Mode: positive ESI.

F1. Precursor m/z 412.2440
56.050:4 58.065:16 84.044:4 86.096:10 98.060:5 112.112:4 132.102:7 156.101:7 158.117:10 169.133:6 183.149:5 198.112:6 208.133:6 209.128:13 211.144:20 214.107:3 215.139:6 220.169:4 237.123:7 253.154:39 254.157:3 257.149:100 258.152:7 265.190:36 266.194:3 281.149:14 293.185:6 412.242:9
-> Low-mass fragments fit 169.133 C9H17N2O+, 158.117 C8H16NO2+, 156.101 C8H14NO2+, 132.102 C6H14NO2+, 98.060 C5H8NO+, 86.096 C5H12N+, 58.065 C3H8N+. Eluted at 247 s.

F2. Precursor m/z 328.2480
58.065:100 69.070:11[C5H9+] 81.070:16[C6H9+] 86.096:67 93.070:10[C7H9+] 95.049:14[C6H7O+] 95.085:16[C7H11+] 107.085:14[C8H11+] 109.101:20[C8H13+] 119.085:13[C9H11+] 123.044:13[C7H7O2+] 131.085:9[C10H11+] 133.101:10[C10H13+] 135.091:14 145.101:20[C11H13+] 147.116:13[C11H15+] 157.099:10 159.116:12[C12H15+] 169.097:36 171.148:14 187.148:20 199.145:13 211.143:60 214.118:35 224.138:12 238.155:15 288.008:15 311.198:10
-> Ion formula C18H34NO4+; adduct and structure open. A better scan would help confirm this. Confidence 0.93. Eluted at 247 s.

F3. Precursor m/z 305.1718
69.033:1[C4H5O+] 81.070:2[C6H9+] 93.070:1 95.049:1[C6H7O+] 95.085:1[C7H11+] 105.070:1[C8H9+] 107.085:1[C8H11+] 109.101:1[C8H13+] 113.059:19[C6H9O2+] 113.096:1 114.063:2 119.085:1 121.101:1 123.044:1[C7H7O2+] 133.101:1 145.101:1[C11H13+] 147.116:2[C11H15+] 158.117:1 159.116:1 258.064:1 258.148:1 261.182:11[C15H26NaO2+ (CO2 lost)] 262.185:1 263.163:2[C16H23O3+ (H3NaO lost)] 269.154:1 286.143:1 287.165:2 305.171:100[precursor]
-> Tentative composition C16H26NaO4+. Confidence 0.68. Eluted at 248 s.

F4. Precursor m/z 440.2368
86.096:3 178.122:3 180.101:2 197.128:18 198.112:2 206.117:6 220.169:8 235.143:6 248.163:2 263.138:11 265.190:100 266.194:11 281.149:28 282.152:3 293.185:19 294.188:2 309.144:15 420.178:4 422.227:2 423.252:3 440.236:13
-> Tentative formulas, best first: C21H34N3O7+, score 0.16. Eluted at 248 s.

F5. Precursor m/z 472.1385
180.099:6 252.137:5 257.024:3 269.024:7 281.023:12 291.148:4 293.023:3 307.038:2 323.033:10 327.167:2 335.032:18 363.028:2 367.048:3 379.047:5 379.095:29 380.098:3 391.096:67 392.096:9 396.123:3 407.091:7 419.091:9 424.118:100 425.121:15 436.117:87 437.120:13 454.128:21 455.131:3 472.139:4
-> Losses from the precursor: H2O to 454.128, 2 H2O to 436.117. Eluted at 249 s.

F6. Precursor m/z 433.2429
58.065:100[C3H8N+] 86.096:11[C5H12N+] 115.086:16[C5H11N2O+] 129.065:9[C5H9N2O2+] 132.080:14[C9H10N+] 134.096:12[C9H12N+] 141.065:15[C6H9N2O2+] 143.081:15[C6H11N2O2+] 150.091:6[C9H12NO+] 160.075:94[C10H10NO+] 161.079:6 169.060:24[C7H9N2O3+] 171.149:21[C9H19N2O+] 199.144:25[C10H19N2O2+] 210.159:13[C11H20N3O+] 214.118:55[C9H16N3O3+] 217.097:20[C12H13N2O2+] 224.139:12[C11H18N3O2+] 238.154:40[C12H20N3O2+] 242.149:6[C11H20N3O3+] 270.180:5[C13H24N3O3+] 272.080:7 302.149:14[C16H20N3O3+] 312.170:13[C18H22N3O2+] 320.160:8[C16H22N3O4+] 327.202:14[C15H27N4O4+] 378.050:8 415.232:25[C22H31N4O4+ (H2O lost)]
-> [M+H]+ of C22H32N4O5; a weak lead is CC(C)CC1NC(=O)C(C)N(C)C(=O)CNC(=O)C(C(O)c2ccccc2)N(C)C1=O or something close to it. Class: Carboxylic acids and derivatives. Confidence 0.66. Eluted at 249 s.
Possible structures for C22H32N4O5 [M+H]+ (probability): CC(C)CC1NC(=O)C(C)N(C)C(=O)CNC(=O)C(C(O)c2ccccc2)N(C)C1=O, p=66% | not listed, p=34%

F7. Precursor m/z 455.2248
208.068:1 250.152:1 292.126:1 306.141:2[C13H21N3NaO4+] 313.162:12[C15H22N4NaO2+] 314.167:1 321.189:5[C14H26N4NaO3+] 331.173:16[C15H24N4NaO3+] 332.176:1 349.183:37[C15H26N4NaO4+] 350.186:3 455.225:100[precursor]
-> [M+Na]+ of C22H32N4O5; a weak lead is CC(C)CC1NC(=O)C(C)N(C)C(=O)CNC(=O)C(C(O)c2ccccc2)N(C)C1=O or something close to it. Confidence 0.52. Eluted at 249 s.
Possible structures for C22H32N4O5 [M+Na]+ (probability): CC(C)CC1NC(=O)C(C)N(C)C(=O)CNC(=O)C(C(O)c2ccccc2)N(C)C1=O, p=52% | not listed, p=48%

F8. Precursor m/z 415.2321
58.065:100[C3H8N+] 86.096:14[C5H12N+] 115.086:15[C5H11N2O+] 132.080:19[C9H10N+] 134.096:15[C9H12N+] 141.065:58[C6H9N2O2+] 143.081:6[C6H11N2O2+] 160.075:100[C10H10NO+] 161.079:6 169.060:66[C7H9N2O3+] 170.064:3 171.149:19[C9H19N2O+] 188.070:5[C11H10NO2+] 189.102:15[C11H13N2O+] 199.144:11[C10H19N2O2+] 210.159:15[C11H20N3O+] 217.097:31[C12H13N2O2+] 238.154:32[C12H20N3O2+] 256.180:19[C16H22N3+] 284.175:3 301.153:3 302.149:18[C16H20N3O3+] 312.170:42[C18H22N3O2+] 313.173:5 327.169:3 330.180:10[C18H24N3O3+ (C4H7NO lost)] 358.211:7[C20H28N3O3+ (C2H3NO lost)] 415.236:32[precursor]
-> [M+H]+ of C22H30N4O4; a weak lead is Tentoxin, CC(C)CC1NC(=O)C(C)N(C)C(=O)CNC(=O)C(=Cc2ccccc2)N(C)C1=O or something close to it. Class: Carboxylic acids and derivatives. Confidence 0.67. Eluted at 249 s.
Possible structures for C22H30N4O4 [M+H]+ (probability): Tentoxin, CC(C)CC1NC(=O)C(C)N(C)C(=O)CNC(=O)C(=Cc2ccccc2)N(C)C1=O, p=67% | not listed, p=33%

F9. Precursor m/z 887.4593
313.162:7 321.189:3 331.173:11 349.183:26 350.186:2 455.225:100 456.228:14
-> C44H64N8NaO10+; most likely C22H32N4O5 as [2M+Na]+. No structure assigned. Another ion of the same compound would help confirm this. Confidence 0.80. Eluted at 250 s.

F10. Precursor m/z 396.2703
69.070:2[C5H9+] 74.096:4[C4H12N+] 81.070:3[C6H9+] 93.070:1[C7H9+] 95.049:1[C6H7O+] 95.085:2[C7H11+] 107.085:2[C8H11+] 109.101:3[C8H13+] 119.085:2[C9H11+] 121.101:2 125.096:1[C8H13O+] 133.101:2[C10H13+] 139.039:1[C7H7O3+] 145.101:2[C11H13+] 147.116:2[C11H15+] 153.054:1[C8H9O3+] 153.091:1[C9H13O2+] 157.101:1[C12H13+] 159.116:2[C12H15+] 179.070:2[C10H11O3+] 187.148:2[C14H19+] 197.080:5[C10H13O4+] 198.112:15[C10H16NO3+] 199.115:3 337.158:3 377.232:6 378.236:2 396.272:100[precursor]
-> C20H39NNaO5+; most likely C20H39NO5 as [M+Na]+. No structure assigned. Another ion of the same compound would help confirm this. Confidence 0.76. Eluted at 250 s.

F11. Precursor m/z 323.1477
55.054:13[C4H7+] 67.054:5[C5H7+] 71.049:21[C4H7O+] 79.054:6[C6H7+] 81.070:100[C6H9+] 95.085:89[C7H11+] 96.089:4 97.101:11[C7H13+] 99.080:28[C6H11O+] 113.096:21[C7H13O+] 123.044:52[C7H7O2+] 123.080:81[C8H11O+] 124.084:4 141.091:9[C8H13O2+] 151.039:6[C8H7O3+] 155.106:38[C9H15O2+] 165.054:4 167.033:79[C8H7O4+] 169.049:34[C8H9O4+] 173.117:7[C9H17O3+] 189.054:5[C11H9O3+] 193.049:16[C10H9O4+] 195.028:63[C9H7O5+] 227.106:4[C15H15O2+ (C2H8O4 lost)] 245.116:5[C15H17O3+ (C2H6O3 lost)] 272.079:7 273.111:9[C16H17O4+ (CH6O2 lost)] 291.122:12[C16H19O5+ (CH4O lost)]
-> [M+H]+ of C17H22O6; best candidate, uncertain: COC1CCCC(C)OC(=O)Cc2cc(O)cc(O)c2C(=O)C1. Confidence 0.58. Eluted at 251 s.
Possible structures for C17H22O6 [M+H]+ (probability): COC1CCCC(C)OC(=O)Cc2cc(O)cc(O)c2C(=O)C1, p=58% | COC1CCC(=O)c2c(O)cc(O)cc2CC(=O)OC(C)CC1, p=5% | not listed, p=37%

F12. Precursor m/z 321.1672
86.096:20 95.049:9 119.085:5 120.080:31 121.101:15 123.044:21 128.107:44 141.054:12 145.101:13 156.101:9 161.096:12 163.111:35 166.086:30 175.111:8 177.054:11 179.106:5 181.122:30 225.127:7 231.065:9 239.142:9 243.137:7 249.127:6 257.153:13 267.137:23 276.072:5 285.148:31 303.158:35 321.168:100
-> Low-mass fragments fit 163.111 C11H15O+, 156.101 C8H14NO2+, 145.101 C11H13+, 141.054 C7H9O3+, 128.107 C7H14NO+, 123.044 C7H7O2+, 120.080 C8H10N+, 119.085 C9H11+, 95.049 C6H7O+, 86.096 C5H12N+. Possible markers: 120.080 (phenylalanine immonium), 86.096 (leucine or isoleucine immonium). Eluted at 251 s.

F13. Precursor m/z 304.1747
69.033:4[C4H5O+] 81.070:5[C6H9+] 86.096:8[C5H12N+] 95.049:2 95.085:2 105.070:2 107.085:2 113.059:100[C6H9O2+] 114.063:3 120.044:3 120.080:2 123.044:2 145.101:3 147.116:4 156.101:2 163.111:2 184.075:10 187.039:4 190.049:13 191.052:2 241.134:4 257.128:2 258.065:7 272.080:3 273.076:3 287.053:2 287.165:3
-> Tentative composition C14H26NO6+. Class: Carboxylic acids and derivatives. Confidence 0.60. Eluted at 251 s.

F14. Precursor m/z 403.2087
81.070:1[C6H9+] 93.070:1 95.085:2[C7H11+] 107.085:1 109.101:1 119.085:1 121.100:1 133.101:1 145.101:1 159.116:1 161.096:1 209.129:1 243.135:1 244.138:2 245.151:2[C14H22NaO2+] 247.166:3[C14H24NaO2+] 263.161:32[C14H24NaO3+] 264.165:3 299.174:3 300.178:1 317.138:2 335.148:1 357.205:2 367.186:1 384.263:1 385.201:5 386.202:1 403.209:100[precursor]
-> C21H32NaO6+; most likely C21H32O6 as [M+Na]+. No structure assigned. Confidence 0.85. Eluted at 252 s.

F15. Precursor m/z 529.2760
272.078:1 333.130:1[C16H22NaO6+] 341.207:1 345.166:1[C18H26NaO5+] 385.195:1 403.208:26[C21H32NaO6+] 404.211:3 459.200:1 471.234:2[C25H36NaO7+ (C3H6O lost)] 497.251:1 511.267:1[C28H40NaO7+ (H2O lost)] 529.276:100[precursor]
-> C28H42NaO8+; most likely C28H42O8 as [M+Na]+. No structure assigned. Confidence 0.72. Eluted at 253 s.

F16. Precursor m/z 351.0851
139.039:3 161.096:4 163.111:3 179.106:2 237.127:2 255.138:3 265.122:2 283.132:4 287.069:14[C19H11O3+ (CH2O2 + H2O lost)] 301.142:3 304.072:7 305.079:8[C19H13O4+ (CH2O2 lost)] 314.146:4 315.064:25[C20H11O4+ (2 H2O lost)] 316.070:6 332.156:4 333.075:100[C20H13O5+ (H2O lost)] 334.078:14 351.085:73[precursor]
-> C20H15O6+; most likely C20H14O6 as [M+H]+. No structure assigned. Confidence 0.90. Eluted at 253 s.
Possible structures for C20H14O6 [M+H]+ (probability): Stemphyltoxin II, O=C1CCC2(O)c3c(ccc(O)c31)-c1ccc(O)c3c1C2C1OC1C3=O, p=10% | O=C1C=Cc2c3c4c(c(O)ccc4c4ccc(O)c1c24)C(O)C(O)C3O, p=9% | Alteichin, O=C1CC(O)C2c3c(ccc(O)c31)-c1ccc(O)c3c1C2(O)C=CC3=O, p=4% | not listed, p=77%

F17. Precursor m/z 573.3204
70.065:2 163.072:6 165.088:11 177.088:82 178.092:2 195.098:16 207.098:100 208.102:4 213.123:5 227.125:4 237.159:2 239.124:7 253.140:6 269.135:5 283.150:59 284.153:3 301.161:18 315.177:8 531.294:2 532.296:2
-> Not annotated. Eluted at 253 s.

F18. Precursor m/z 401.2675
81.070:28[C6H9+] 93.070:26[C7H9+] 95.085:34[C7H11+] 105.070:19[C8H9+] 107.085:27[C8H11+] 109.101:26[C8H13+] 119.085:21[C9H11+] 121.101:25 123.080:15[C8H11O+] 133.101:22[C10H13+] 135.117:17[C10H15+] 145.101:19[C11H13+] 147.116:15[C11H15+] 151.075:12[C9H11O2+] 157.101:13[C12H13+] 159.116:22[C12H15+] 161.132:14[C12H17+] 173.132:16[C13H17+] 201.163:17[C15H21+] 209.129:19 243.135:43 254.153:17 261.145:33 299.174:100 365.247:18[C25H33O2+ (2 H2O lost)] 383.184:16 383.257:19[C25H35O3+ (H2O lost)] 401.268:22[precursor]
-> Ion formula C25H37O4+; adduct and structure open. Confidence 1.00. Eluted at 254 s.

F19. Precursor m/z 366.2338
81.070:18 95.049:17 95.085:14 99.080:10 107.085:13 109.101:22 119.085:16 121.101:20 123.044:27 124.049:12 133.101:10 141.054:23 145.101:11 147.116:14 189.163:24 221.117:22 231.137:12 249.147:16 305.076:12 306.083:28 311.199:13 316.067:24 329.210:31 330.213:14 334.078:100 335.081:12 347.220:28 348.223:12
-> Low-mass fragments fit 147.116 C11H15+, 145.101 C11H13+, 141.054 C7H9O3+, 133.101 C10H13+, 123.044 C7H7O2+, 119.085 C9H11+, 109.101 C8H13+, 107.085 C8H11+, 99.080 C6H11O+, 95.085 C7H11+, 95.049 C6H7O+, 81.070 C6H9+. Eluted at 254 s.

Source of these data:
Source: Alternaria
Acquired on: Q Exactive
Material: fungal culture extract
Extract: ethyl acetate
Time: 3 weeks
Method: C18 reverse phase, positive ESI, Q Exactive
Dataset: Chemical and Genetic Fungal Diversity
